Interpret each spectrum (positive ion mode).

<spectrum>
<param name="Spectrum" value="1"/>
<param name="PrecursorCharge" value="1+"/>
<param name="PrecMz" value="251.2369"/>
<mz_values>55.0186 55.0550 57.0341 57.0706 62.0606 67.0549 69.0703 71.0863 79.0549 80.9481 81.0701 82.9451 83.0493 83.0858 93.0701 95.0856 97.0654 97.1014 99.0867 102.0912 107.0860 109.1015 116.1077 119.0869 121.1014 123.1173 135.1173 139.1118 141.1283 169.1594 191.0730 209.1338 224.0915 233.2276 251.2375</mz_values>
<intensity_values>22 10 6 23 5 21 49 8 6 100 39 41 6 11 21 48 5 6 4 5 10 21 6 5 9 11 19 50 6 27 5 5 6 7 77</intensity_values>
<label>"C3H3O+" "C4H7+" "C3H5O+" "C4H9+" "" "C5H7+" "C5H9+" "C5H11+" "C6H7+" "" "C6H9+" "" "C5H7O+" "C6H11+" "C7H9+" "C7H11+" "C6H9O+" "C7H13+" "" "" "C8H11+" "C8H13+" "" "" "C9H13+" "C9H15+" "C10H15+" "C9H15O+" "C9H17O+" "C11H21O+ loss of C6H10" "" "" "" "C17H29+ loss of H2O" "C17H31O+ precursor"</label>
</spectrum>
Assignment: The ion is C17H31O+. Retention time: 4.7 min.

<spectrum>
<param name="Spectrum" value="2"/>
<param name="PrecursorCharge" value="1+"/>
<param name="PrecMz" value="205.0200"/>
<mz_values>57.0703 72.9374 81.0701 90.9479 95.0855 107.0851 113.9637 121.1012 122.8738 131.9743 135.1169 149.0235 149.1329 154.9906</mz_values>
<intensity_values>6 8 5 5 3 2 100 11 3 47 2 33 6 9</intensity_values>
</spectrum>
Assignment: Likely inorganic or metal-containing ion. Retention time: 4.7 min.

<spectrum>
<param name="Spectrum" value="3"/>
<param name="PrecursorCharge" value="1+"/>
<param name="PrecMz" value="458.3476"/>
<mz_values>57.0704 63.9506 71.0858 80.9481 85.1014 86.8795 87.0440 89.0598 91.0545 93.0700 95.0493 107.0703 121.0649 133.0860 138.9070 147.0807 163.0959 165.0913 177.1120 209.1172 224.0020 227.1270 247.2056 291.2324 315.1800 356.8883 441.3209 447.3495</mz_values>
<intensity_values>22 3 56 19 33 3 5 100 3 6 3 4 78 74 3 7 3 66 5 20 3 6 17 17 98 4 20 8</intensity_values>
<label>"C4H9+" "" "C5H11+" "" "C6H13+" "" "C4H7O2+" "" "" "C7H9+" "" "" "C8H9O+" "" "" "C10H11O+" "" "C10H13O2+" "" "C12H17O3+" "" "C12H19O4+" "C17H27O+" "" "C16H27O6+" "" "C25H45O6+ loss of NH3" ""</label>
</spectrum>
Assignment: Tentatively CCCCCCCCCc1ccc(OCCOCCOCCOCCOCCO)cc1 or a related isomer (C25H44O6, [M+NH4]+). Retention time: 4.7 min.
Structure candidates for C25H44O6 [M+NH4]+, most likely first: 28% CCCCCCC(C)(C)c1ccc(OCCOCCOCCOCCOCCO)cc1; 14% CCCCCCCCCc1ccc(OCCOCCOCCOCCOCCO)cc1; 58% none of these

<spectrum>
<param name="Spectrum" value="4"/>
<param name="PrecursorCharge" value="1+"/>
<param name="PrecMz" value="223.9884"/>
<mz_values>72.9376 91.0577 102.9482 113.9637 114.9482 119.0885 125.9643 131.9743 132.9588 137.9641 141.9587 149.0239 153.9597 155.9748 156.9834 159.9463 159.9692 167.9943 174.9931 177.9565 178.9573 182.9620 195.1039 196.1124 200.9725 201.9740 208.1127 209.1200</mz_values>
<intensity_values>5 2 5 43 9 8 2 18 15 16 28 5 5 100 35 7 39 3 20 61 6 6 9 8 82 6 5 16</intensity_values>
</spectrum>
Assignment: Likely inorganic or metal-containing ion. Retention time: 4.7 min.

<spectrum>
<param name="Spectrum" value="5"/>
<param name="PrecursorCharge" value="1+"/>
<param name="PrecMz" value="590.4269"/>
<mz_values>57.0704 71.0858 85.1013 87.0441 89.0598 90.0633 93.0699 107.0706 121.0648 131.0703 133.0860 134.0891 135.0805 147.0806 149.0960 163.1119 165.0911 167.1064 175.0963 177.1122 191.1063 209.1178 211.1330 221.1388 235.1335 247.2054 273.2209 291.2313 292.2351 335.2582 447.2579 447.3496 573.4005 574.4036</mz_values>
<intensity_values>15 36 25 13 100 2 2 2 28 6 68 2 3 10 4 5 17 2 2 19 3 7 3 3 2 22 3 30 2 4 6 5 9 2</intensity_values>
<label>"C4H9+" "C5H11+" "C6H13+" "C4H7O2+" "" "" "" "" "C8H9O+" "C6H11O3+" "" "" "" "C10H11O+" "C10H13O+" "C11H15O+" "C10H13O2+" "" "" "" "" "C12H17O3+" "" "" "" "C17H27O+" "" "C19H31O2+" "" "" "C22H39O9+" "C28H47O4+" "C31H57O9+ loss of NH3" ""</label>
</spectrum>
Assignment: Tentatively CCCCCCCCCc1ccc(OCCOCCOCCOCCOCCOCCOCCOCCO)cc1 or a related isomer (C31H56O9, [M+NH4]+). Likely class: Phenol ethers. Retention time: 4.7 min.
Structure candidates for C31H56O9 [M+NH4]+, most likely first: 30% CCCCCCCCCc1ccc(OCCOCCOCCOCCOCCOCCOCCOCCO)cc1; 20% CCCCCCC(C)(C)c1ccc(OCCOCCOCCOCCOCCOCCOCCOCCO)cc1; 50% none of these

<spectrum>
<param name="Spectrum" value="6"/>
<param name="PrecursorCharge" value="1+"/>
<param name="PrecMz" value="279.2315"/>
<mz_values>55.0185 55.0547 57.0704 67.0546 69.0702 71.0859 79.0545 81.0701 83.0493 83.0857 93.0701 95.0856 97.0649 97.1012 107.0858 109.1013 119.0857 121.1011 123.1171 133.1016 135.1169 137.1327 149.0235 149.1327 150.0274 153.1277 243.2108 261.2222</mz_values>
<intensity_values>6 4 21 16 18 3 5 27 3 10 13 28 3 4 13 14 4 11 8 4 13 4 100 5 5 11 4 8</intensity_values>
<label>"C3H3O+" "C4H7+" "C4H9+" "C5H7+" "C5H9+" "" "C6H7+" "C6H9+" "" "C6H11+" "C7H9+" "C7H11+" "" "C7H13+" "C8H11+" "C8H13+" "C9H11+" "C9H13+" "C9H15+" "" "C10H15+" "" "" "C11H17+" "" "C10H17O+" "C18H27+ loss of 2 H2O" "C18H29O+ loss of H2O"</label>
</spectrum>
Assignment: The ion is C18H31O2+. Likely class: Fatty Acyls. Retention time: 4.8 min.

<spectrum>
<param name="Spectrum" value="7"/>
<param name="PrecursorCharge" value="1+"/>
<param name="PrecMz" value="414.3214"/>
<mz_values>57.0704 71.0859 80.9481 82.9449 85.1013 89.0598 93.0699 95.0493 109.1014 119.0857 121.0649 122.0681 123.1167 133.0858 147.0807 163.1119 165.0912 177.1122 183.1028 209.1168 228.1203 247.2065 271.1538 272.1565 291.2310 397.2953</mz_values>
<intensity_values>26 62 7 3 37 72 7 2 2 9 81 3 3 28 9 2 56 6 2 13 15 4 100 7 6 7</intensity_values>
<label>"C4H9+" "C5H11+" "" "" "C6H13+" "" "C7H9+" "" "" "C9H11+" "C8H9O+" "" "" "" "C10H11O+" "" "C10H13O2+" "" "" "C12H17O3+" "" "" "C14H23O5+" "" "" "C23H41O5+ loss of NH3"</label>
</spectrum>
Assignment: Tentatively nonoxynol 4, CCCCCCCCCc1ccc(OCCOCCOCCOCCO)cc1 or a related isomer (C23H40O5, [M+NH4]+). Retention time: 4.8 min.
Structure candidates for C23H40O5 [M+NH4]+, most likely first: 30% CCCCCCC(C)(C)c1ccc(OCCOCCOCCOCCO)cc1; 19% nonoxynol 4, CCCCCCCCCc1ccc(OCCOCCOCCOCCO)cc1; 51% none of these

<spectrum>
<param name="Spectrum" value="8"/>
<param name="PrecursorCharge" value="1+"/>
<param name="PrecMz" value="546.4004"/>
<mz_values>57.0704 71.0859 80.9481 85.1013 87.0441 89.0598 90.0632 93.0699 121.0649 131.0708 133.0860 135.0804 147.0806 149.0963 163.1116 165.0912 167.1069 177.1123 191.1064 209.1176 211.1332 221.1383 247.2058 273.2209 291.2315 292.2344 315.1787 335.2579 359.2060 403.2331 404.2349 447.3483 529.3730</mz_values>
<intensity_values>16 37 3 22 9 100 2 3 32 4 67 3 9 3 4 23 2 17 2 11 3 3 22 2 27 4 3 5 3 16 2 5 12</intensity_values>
<label>"C4H9+" "C5H11+" "" "C6H13+" "C4H7O2+" "" "" "" "C8H9O+" "" "" "" "C10H11O+" "" "C11H15O+" "C10H13O2+" "" "" "" "C12H17O3+" "" "" "C17H27O+" "" "C19H31O2+" "" "" "" "" "C20H35O8+" "" "C28H47O4+ loss of CH9NO4" "C29H53O8+ loss of NH3"</label>
</spectrum>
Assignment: Tentatively CCCCCCCCCc1ccc(OCCOCCOCCOCCOCCOCCOCCO)cc1 or a related isomer (C29H52O8, [M+NH4]+). Retention time: 4.8 min.
Structure candidates for C29H52O8 [M+NH4]+, most likely first: 22% CCCCCCCCCc1ccc(OCCOCCOCCOCCOCCOCCOCCO)cc1; 18% CCCCCCC(C)(C)c1ccc(OCCOCCOCCOCCOCCOCCOCCO)cc1; 60% none of these

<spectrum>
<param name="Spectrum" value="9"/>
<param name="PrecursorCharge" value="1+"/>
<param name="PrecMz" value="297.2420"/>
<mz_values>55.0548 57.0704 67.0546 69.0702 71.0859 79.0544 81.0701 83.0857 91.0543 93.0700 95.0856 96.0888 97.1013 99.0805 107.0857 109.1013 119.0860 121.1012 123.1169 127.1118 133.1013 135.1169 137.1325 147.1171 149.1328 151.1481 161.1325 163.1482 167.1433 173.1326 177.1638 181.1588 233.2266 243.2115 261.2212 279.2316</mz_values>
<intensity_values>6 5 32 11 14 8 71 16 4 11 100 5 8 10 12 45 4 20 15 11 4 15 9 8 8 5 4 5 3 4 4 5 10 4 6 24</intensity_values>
<label>"C4H7+" "C4H9+" "C5H7+" "C5H9+" "C5H11+" "C6H7+" "C6H9+" "C6H11+" "" "C7H9+" "C7H11+" "" "C7H13+" "C6H11O+" "C8H11+" "C8H13+" "" "C9H13+" "C9H15+" "C8H15O+" "" "C10H15+" "C10H17+" "C11H15+" "C11H17+" "C11H19+" "" "C12H19+" "" "" "" "C12H21O+" "C17H29+ loss of CH2O2 + H2O" "C18H27+ loss of 3 H2O" "C18H29O+ loss of 2 H2O" "C18H31O2+ loss of H2O"</label>
</spectrum>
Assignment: Tentatively the lipid FA 18:1;O2 (C18H34O4, [M+H-H2O]+). Retention time: 4.8 min.

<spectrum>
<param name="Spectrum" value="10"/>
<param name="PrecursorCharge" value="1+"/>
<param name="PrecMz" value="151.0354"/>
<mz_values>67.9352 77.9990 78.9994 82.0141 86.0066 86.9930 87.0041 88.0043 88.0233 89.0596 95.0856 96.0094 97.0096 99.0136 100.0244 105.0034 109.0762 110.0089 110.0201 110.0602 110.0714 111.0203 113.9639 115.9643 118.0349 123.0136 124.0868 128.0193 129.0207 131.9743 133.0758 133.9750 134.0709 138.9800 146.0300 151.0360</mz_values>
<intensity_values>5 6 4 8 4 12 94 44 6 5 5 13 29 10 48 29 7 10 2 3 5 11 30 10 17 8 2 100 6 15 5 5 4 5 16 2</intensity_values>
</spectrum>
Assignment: Likely magnesium adduct ion: MgC5H7N2O2+. Retention time: 4.8 min.

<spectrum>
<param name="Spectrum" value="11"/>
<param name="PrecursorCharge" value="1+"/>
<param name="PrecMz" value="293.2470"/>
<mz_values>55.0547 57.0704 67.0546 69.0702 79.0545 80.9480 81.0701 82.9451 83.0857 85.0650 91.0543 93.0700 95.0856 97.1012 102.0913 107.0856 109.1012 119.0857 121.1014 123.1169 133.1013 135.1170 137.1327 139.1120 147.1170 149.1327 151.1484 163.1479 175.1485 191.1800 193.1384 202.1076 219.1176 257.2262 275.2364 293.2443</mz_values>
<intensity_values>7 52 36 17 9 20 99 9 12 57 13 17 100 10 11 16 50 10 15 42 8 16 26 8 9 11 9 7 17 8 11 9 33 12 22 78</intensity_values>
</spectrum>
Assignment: Precursor loses H2O to 275.2364, 2 H2O to 257.2262. Fragments with one fitting formula: 163.1479 C12H19+, 151.1484 C11H19+, 149.1327 C11H17+, 147.1170 C11H15+, 139.1120 C9H15O+, 137.1327 C10H17+, 135.1170 C10H15+, 133.1013 C10H13+, 123.1169 C9H15+, 121.1014 C9H13+, 119.0857 C9H11+, 109.1012 C8H13+, 107.0856 C8H11+, 97.1012 C7H13+, 95.0856 C7H11+, 93.0700 C7H9+, 91.0543 C7H7+, 85.0650 C5H9O+, 83.0857 C6H11+, 81.0701 C6H9+, 79.0545 C6H7+, 69.0702 C5H9+, 67.0546 C5H7+, 57.0704 C4H9+, 55.0547 C4H7+. Retention time: 4.8 min.

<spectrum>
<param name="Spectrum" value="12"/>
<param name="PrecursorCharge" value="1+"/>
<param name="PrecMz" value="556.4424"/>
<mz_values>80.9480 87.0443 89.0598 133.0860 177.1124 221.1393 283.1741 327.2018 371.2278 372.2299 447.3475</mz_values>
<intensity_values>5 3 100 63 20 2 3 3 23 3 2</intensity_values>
<label>"" "" "C4H9O2+" "C6H13O3+" "C8H17O4+" "" "" "" "C16H35O9+" "" ""</label>
</spectrum>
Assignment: Likely Octaethylene glycol monododecyl ether, CCCCCCCCCCCCOCCOCCOCCOCCOCCOCCOCCOCCO or a close isomer (C28H58O9, [M+NH4]+). Retention time: 4.8 min.
Structure candidates for C28H58O9 [M+NH4]+, most likely first: 74% Octaethylene glycol monododecyl ether, CCCCCCCCCCCCOCCOCCOCCOCCOCCOCCOCCOCCO; 26% none of these

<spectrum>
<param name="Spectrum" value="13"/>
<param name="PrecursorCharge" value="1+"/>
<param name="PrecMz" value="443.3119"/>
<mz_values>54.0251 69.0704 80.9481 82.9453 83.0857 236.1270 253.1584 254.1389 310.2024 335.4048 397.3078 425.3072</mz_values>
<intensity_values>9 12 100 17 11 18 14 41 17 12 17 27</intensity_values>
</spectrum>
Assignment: Tentative composition C26H44NaO4+. Another ion of the same compound would help confirm this. Retention time: 4.9 min.

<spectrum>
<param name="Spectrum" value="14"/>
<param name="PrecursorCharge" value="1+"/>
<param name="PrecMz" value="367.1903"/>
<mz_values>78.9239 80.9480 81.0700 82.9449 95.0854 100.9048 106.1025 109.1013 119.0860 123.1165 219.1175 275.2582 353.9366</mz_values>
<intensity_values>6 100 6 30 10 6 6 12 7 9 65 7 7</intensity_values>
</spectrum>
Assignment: Tentative composition C23H27O4+. Much of the strong signal is not assigned to this ion. Retention time: 4.9 min.

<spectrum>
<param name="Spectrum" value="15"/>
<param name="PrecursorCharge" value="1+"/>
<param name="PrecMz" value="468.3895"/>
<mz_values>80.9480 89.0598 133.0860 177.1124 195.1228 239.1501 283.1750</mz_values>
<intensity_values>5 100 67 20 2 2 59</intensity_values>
<label>"" "" "" "" "" "" "C12H27O7+"</label>
</spectrum>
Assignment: Likely formula C24H50O7 ([M+NH4]+, ion C24H54NO7+). Likely class: Organooxygen compounds. Retention time: 4.9 min.
Structure candidates for C24H50O7 [M+NH4]+, most likely first: 38% Hexaethylene glycol monododecyl ether, CCCCCCCCCCCCOCCOCCOCCOCCOCCOCCO; 5% CCCCCCCCCCC(C)OCCOCCOCCOCCOCCOCCO (in silico); 57% none of these

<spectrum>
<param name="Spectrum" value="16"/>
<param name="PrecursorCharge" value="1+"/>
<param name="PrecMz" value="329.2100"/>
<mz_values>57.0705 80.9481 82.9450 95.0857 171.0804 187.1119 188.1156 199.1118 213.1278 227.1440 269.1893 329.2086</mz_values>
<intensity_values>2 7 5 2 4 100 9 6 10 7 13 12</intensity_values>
<label>"" "" "" "" "" "C13H15O+" "" "C14H15O+" "C15H17O+" "C16H19O+" "C19H25O+ loss of C2H4O2" "C21H29O3+ precursor"</label>
</spectrum>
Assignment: Tentatively methyl 7-oxodehydroabietate, COC(=O)C1(C)CCCC2(C)c3ccc(C(C)C)cc3C(=O)CC12 or a related isomer (C21H28O3, [M+H]+). Retention time: 4.9 min.
Structure candidates for C21H28O3 [M+H]+, most likely first: 36% methyl 7-oxodehydroabietate, COC(=O)C1(C)CCCC2(C)c3ccc(C(C)C)cc3C(=O)CC12; 6% COC(=O)C1(C)CCCC2(C)c3cc(O)c(C(C)C)cc3C=CC12; 5% C=C(C)c1cc(O)cc2c1CCC1C(C)(C(=O)OC)CCCC21C; 53% none of these

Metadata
Source given for the study: environmental samples
MS platform: Q Exactive
Preparation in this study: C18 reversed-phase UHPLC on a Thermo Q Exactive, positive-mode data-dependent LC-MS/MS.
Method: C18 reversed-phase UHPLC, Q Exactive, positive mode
Data set: EMP 500 Metabolomics
Tags: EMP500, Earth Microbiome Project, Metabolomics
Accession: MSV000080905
